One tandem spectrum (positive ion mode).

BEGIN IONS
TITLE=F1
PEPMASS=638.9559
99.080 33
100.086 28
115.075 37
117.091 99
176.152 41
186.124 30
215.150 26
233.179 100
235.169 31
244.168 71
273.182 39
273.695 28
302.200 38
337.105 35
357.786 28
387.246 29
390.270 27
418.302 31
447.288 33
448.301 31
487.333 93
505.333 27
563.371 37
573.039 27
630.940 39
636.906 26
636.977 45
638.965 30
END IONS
By mass alone: 117.091 C6H13O2+, 115.075 C6H11O2+, 100.086 C4H10N3+, 99.080 C6H11O+. RT 7.8 min.

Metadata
Organism: Homo sapiens
Instrument: maXis
Study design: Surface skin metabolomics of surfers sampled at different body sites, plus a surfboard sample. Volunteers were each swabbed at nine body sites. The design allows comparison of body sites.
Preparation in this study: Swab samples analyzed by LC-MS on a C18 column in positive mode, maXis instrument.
This injection: material: skin swab, head; method: C18 column, positive mode, maXis
Project: Surferbiome London
